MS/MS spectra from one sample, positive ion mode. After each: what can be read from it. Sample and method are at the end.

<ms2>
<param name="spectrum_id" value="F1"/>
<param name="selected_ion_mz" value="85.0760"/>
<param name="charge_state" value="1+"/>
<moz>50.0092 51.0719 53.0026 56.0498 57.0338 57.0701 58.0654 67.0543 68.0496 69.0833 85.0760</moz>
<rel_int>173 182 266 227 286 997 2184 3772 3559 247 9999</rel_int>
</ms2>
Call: C4H9N2+; most likely C4H8N2 as [M+H]+. No structure assigned. tR 1652 s.
Peaks: 56.0498 C3H6N+ (CH3N lost); 58.0654 C3H8N+ (HCN lost); 68.0496 C4H6N+ (NH3 lost); 85.0760 C4H9N2+ precursor
Structure candidates for C4H8N2 [M+H]+, most likely first: 4-aminobutanenitrile, N#CCCCN: 11%; not listed: 89%

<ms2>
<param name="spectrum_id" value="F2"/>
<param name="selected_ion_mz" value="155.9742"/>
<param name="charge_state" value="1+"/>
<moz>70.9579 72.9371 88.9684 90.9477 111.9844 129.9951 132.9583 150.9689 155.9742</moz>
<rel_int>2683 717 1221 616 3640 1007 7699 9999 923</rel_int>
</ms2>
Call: Reads as inorganic or metal-containing ion. tR 1700 s.

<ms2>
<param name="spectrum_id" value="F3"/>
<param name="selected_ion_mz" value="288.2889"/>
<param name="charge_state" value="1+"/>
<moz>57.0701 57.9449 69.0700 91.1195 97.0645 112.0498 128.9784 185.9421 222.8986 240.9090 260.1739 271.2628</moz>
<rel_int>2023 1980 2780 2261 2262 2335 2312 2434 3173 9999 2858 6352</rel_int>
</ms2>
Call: Tentative composition C17H38NO2+. Some main peaks are unassigned, so the spectrum may be mixed. tR 1759 s.

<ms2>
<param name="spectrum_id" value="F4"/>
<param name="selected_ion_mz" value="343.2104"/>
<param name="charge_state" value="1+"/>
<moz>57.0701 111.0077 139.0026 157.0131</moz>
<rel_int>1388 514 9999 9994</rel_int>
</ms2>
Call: Tentatively tributyl (Z)-prop-1-ene-1,2,3-tricarboxylate, CCCCOC(=O)C=C(CC(=O)OCCCC)C(=O)OCCCC or a related isomer (C18H30O6, [M+H]+). Class: Carboxylic acids and derivatives. tR 1716 s.
Peaks: 57.0701 C4H9+; 111.0077 C5H3O3+; 157.0131 C6H5O5+

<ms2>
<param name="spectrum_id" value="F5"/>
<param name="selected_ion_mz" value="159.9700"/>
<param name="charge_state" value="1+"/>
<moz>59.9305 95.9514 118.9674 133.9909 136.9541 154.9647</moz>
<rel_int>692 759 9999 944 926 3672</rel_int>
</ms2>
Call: Reads as inorganic or metal-containing ion. tR 1654 s.

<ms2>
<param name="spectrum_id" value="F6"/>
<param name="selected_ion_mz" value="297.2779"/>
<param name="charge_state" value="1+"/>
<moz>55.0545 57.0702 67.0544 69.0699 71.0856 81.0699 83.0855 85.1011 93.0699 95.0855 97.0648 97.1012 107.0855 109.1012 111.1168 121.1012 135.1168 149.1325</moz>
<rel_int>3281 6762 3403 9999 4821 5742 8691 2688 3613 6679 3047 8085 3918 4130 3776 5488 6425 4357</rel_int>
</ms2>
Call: Tentatively the lipid FA 18:1 methyl ester (C19H36O2, [M+H]+). tR 1666 s.
Peaks: 55.0545 C4H7+; 57.0702 C4H9+; 67.0544 C5H7+; 69.0699 C5H9+; 71.0856 C5H11+; 81.0699 C6H9+; 83.0855 C6H11+; 85.1011 C6H13+; 93.0699 C7H9+; 95.0855 C7H11+; 97.0648 C6H9O+; 97.1012 C7H13+; 107.0855 C8H11+; 109.1012 C8H13+; 111.1168 C8H15+; 121.1012 C9H13+; 135.1168 C10H15+; 149.1325 C11H17+

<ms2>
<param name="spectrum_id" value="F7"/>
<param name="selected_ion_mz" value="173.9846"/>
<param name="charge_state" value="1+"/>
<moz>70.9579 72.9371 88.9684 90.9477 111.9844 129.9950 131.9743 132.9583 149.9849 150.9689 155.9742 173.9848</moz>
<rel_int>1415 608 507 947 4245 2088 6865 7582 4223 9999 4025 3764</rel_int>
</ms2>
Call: Reads as inorganic or metal-containing ion. tR 1679 s.

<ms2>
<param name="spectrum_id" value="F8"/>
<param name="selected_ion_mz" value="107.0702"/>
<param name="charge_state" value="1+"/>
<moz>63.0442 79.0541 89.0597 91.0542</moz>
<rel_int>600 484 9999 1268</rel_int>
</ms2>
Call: Likely Diethylene glycol, OCCOCCO (C4H10O3, [M+H]+). Class: Organooxygen compounds. tR 1726 s.
Peaks: 63.0442 C2H7O2+ (C2H4O lost); 89.0597 C4H9O2+ (H2O lost)
Structure candidates for C4H10O3 [M+H]+, most likely first: Diethylene glycol, OCCOCCO: 71%; not listed: 29%

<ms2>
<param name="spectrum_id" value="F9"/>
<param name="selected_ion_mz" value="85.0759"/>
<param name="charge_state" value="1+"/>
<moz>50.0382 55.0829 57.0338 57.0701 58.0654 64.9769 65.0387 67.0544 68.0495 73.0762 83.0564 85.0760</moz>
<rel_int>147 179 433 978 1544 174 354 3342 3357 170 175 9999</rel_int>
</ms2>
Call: C4H9N2+; most likely C4H8N2 as [M+H]+. No structure assigned. tR 1718 s.

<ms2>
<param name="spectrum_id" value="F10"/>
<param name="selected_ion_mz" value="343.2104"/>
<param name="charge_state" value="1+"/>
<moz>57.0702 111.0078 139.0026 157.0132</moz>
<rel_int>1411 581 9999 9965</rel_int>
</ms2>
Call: Tentatively tributyl (Z)-prop-1-ene-1,2,3-tricarboxylate, CCCCOC(=O)C=C(CC(=O)OCCCC)C(=O)OCCCC or a related isomer (C18H30O6, [M+H]+). Class: Carboxylic acids and derivatives. tR 1679 s.
Peaks: 57.0702 C4H9+; 111.0078 C5H3O3+; 157.0132 C6H5O5+

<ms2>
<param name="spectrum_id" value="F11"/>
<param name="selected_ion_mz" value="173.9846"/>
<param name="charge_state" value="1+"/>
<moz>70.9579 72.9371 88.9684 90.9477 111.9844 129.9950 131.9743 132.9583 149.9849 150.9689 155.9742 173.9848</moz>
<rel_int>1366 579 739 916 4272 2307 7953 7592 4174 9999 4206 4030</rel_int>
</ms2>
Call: Reads as inorganic or metal-containing ion. tR 1759 s.

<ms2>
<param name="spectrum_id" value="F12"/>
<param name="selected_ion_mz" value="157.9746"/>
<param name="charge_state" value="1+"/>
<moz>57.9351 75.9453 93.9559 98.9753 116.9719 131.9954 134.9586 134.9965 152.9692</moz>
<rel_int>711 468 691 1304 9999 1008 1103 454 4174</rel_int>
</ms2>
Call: Reads as inorganic or metal-containing ion. tR 1715 s.

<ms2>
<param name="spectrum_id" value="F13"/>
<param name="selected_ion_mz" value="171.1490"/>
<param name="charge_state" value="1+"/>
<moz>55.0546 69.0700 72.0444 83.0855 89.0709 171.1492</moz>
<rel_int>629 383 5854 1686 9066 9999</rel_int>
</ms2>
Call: C9H19N2O+; most likely C9H18N2O as [M+H]+. No structure assigned. tR 1642 s.
Peaks: 55.0546 C4H7+; 69.0700 C5H9+; 72.0444 C3H6NO+ (C6H13N lost); 83.0855 C6H11+ (C3H8N2O lost); 89.0709 C3H9N2O+ (C6H10 lost); 171.1492 C9H19N2O+ precursor
Structure candidates for C9H18N2O [M+H]+, most likely first: 3-Cyclohexyl-1,1-dimethylurea, CN(C)C(=O)NC1CCCCC1: 28%; not listed: 72%

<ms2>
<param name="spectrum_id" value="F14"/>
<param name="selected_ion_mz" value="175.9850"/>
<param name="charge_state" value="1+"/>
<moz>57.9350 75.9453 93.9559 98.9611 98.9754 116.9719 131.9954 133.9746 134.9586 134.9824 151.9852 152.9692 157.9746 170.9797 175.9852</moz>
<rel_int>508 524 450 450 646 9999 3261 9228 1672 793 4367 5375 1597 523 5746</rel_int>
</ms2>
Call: Reads as inorganic or metal-containing ion. tR 1666 s.

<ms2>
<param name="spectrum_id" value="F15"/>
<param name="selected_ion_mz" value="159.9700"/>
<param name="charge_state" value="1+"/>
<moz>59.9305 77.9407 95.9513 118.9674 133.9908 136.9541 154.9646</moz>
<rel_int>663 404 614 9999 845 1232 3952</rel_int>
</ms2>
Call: Reads as inorganic or metal-containing ion. tR 1762 s.

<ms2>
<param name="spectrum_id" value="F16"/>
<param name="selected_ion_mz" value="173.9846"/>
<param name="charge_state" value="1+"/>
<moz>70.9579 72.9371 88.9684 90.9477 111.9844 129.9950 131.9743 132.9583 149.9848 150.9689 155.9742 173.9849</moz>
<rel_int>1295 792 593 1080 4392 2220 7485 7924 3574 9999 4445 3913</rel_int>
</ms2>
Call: Reads as inorganic or metal-containing ion. tR 1649 s.

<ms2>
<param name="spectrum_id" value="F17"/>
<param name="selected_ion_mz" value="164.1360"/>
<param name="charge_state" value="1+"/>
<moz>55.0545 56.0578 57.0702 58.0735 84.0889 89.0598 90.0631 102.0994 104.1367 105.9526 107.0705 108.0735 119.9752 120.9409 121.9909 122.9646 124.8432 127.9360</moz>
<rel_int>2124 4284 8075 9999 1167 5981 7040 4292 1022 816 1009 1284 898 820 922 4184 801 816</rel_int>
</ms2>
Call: Precursor loses C4H8 to 108.0735. No formula scored well. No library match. tR 1758 s.

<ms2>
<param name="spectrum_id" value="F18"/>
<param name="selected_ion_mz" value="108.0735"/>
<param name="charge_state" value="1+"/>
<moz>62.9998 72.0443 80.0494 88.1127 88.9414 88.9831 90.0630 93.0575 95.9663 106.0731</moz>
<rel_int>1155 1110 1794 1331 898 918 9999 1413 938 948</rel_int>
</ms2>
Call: Tentative composition C4H11O3+. The selected precursor is its M+1 isotope peak. tR 1674 s.

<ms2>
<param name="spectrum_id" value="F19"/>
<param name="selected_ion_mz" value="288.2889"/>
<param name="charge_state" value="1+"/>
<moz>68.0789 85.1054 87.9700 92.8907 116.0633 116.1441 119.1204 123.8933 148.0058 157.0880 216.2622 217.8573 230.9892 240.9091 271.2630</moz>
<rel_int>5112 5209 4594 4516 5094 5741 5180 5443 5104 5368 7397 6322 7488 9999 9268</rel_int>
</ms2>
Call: Tentative composition C17H38NO2+. Some main peaks are unassigned, so the spectrum may be mixed. tR 1642 s.

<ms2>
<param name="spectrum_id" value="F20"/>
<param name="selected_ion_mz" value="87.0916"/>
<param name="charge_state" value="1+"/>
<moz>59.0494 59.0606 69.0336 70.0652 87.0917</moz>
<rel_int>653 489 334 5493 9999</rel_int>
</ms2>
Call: C4H11N2+; most likely C4H10N2 as [M+H]+. No structure assigned. The spectrum may be mixed. tR 1665 s.
Peaks: 59.0606 C2H7N2+ (C2H4 lost); 70.0652 C4H8N+ (NH3 lost); 87.0917 C4H11N2+ precursor

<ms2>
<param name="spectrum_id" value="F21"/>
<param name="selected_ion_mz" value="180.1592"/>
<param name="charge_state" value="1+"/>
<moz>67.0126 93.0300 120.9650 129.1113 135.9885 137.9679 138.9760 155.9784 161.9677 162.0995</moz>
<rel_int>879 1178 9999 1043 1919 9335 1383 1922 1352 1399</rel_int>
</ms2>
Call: Reads as inorganic or metal-containing ion. tR 1683 s.

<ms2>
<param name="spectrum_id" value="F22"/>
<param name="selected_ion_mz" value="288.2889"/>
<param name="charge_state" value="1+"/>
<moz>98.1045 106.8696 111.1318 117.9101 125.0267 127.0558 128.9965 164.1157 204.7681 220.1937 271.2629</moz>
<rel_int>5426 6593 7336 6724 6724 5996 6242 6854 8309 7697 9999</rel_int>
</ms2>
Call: Composition C17H38NO2+; not identified further. Some main peaks are unassigned, so the spectrum may be mixed. tR 1723 s.

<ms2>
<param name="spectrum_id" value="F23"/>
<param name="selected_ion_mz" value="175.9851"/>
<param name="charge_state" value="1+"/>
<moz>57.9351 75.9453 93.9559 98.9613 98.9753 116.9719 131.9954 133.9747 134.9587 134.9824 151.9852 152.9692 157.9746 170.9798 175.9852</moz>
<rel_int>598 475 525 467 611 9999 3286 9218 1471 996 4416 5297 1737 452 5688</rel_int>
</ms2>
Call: Reads as inorganic or metal-containing ion. tR 1644 s.

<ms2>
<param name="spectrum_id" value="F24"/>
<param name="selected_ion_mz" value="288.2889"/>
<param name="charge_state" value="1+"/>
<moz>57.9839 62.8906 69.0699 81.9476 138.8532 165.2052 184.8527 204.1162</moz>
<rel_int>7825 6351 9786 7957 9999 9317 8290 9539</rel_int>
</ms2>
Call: Composition C17H38NO2+; not identified further. A better scan would help confirm this. Some main peaks are unassigned, so the spectrum may be mixed. tR 1667 s.

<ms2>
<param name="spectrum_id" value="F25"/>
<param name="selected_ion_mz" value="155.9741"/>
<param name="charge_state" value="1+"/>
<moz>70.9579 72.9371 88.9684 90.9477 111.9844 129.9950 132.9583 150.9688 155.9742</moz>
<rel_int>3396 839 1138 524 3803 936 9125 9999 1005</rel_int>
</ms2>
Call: Reads as inorganic or metal-containing ion. tR 1744 s.

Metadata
Mass spectrometer: Thermo Exactive Plus Orbitrap
Method: HILIC, positive mode
Run type: blank
Study: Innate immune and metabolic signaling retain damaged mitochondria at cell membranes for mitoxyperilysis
